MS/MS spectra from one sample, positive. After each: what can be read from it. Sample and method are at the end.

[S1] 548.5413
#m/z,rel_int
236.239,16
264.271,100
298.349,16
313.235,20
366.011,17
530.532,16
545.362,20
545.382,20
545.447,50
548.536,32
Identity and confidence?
Ion formula probably C36H70NO2+. Some main peaks are unassigned, so the spectrum may be mixed. Retention 627 s.

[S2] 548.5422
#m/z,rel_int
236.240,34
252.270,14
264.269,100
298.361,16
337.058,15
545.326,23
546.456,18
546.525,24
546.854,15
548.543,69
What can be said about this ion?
Ion formula probably C36H70NO2+. Retention 628 s.

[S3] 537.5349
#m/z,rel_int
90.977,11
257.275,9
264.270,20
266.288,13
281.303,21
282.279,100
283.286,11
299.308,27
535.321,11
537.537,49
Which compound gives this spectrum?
Ion C34H69N2O2+, likely [M+H]+ of C34H68N2O2; structure open. Confidence 0.74. Retention 622 s.
Assigned peaks: 537.537 = precursor; 299.308 = C18H39N2O+; 282.279 = C18H36NO+; 264.270 = C18H34N+
Candidates for C34H68N2O2 [M+H]+, with the chance of each: 37% N-[2-(hexadecanoylamino)ethyl]hexadecanamide, CCCCCCCCCCCCCCCC(=O)NCCNC(=O)CCCCCCCCCCCCCCC; 5% 2-hexyl-N-[2-(2-hexyldecanoylamino)ethyl]decanamide, CCCCCCCCC(CCCCCC)C(=O)NCCNC(=O)C(CCCCCC)CCCCCCCC; 58% something else

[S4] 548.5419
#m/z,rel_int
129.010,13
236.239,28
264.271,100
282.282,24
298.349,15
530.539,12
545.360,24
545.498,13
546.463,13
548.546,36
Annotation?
Ion formula probably C36H70NO2+. Class: Sphingolipids. Confidence 0.76. Retention 629 s.
Assigned peaks: 548.546 = precursor; 298.349 = C20H44N+; 264.271 = C18H34N+; 236.239 = C16H30N+

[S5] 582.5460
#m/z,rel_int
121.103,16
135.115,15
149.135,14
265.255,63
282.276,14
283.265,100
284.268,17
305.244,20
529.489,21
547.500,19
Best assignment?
Ion formula probably C36H72NO4+. A better scan would help confirm this. Retention 630 s.

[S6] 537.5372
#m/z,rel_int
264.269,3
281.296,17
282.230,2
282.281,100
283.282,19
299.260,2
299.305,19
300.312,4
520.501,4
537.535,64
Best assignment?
Tentatively N-[2-(hexadecanoylamino)ethyl]hexadecanamide, CCCCCCCCCCCCCCCC(=O)NCCNC(=O)CCCCCCCCCCCCCCC or a related isomer (C34H68N2O2, [M+H]+). Confidence 0.66. Retention 624 s.
Assigned peaks: 537.535 = precursor; 299.305 = C18H39N2O+; 282.281 = C18H36NO+; 281.296 = C18H37N2+
Candidates for C34H68N2O2 [M+H]+, with the chance of each: 66% N-[2-(hexadecanoylamino)ethyl]hexadecanamide, CCCCCCCCCCCCCCCC(=O)NCCNC(=O)CCCCCCCCCCCCCCC; 34% something else

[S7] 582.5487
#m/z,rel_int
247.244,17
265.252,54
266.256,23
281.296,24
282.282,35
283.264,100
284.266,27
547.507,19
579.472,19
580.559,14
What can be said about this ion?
Ion formula probably C36H72NO4+. Retention 629 s.

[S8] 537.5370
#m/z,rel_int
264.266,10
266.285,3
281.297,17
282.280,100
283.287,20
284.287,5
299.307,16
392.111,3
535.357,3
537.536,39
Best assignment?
Tentatively N-[2-(hexadecanoylamino)ethyl]hexadecanamide, CCCCCCCCCCCCCCCC(=O)NCCNC(=O)CCCCCCCCCCCCCCC or a related isomer (C34H68N2O2, [M+H]+). A better scan would help confirm this. Confidence 0.69. Retention 623 s.
Assigned peaks: 537.536 = precursor; 299.307 = C18H39N2O+; 282.280 = C18H36NO+; 281.297 = C18H37N2+
Candidates for C34H68N2O2 [M+H]+, with the chance of each: 69% N-[2-(hexadecanoylamino)ethyl]hexadecanamide, CCCCCCCCCCCCCCCC(=O)NCCNC(=O)CCCCCCCCCCCCCCC; 31% something else

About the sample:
Organism or sample type: Homo sapiens
Mass spectrometer: impact
This injection: method: C18 reverse phase, ESI positive, Maxis Impact HD; clinical group: healthy; time: day 6; material: feces; extract: ethanol-water (9:1)
Study: Malawi Legume Study
Keywords: Stool, metabolomics
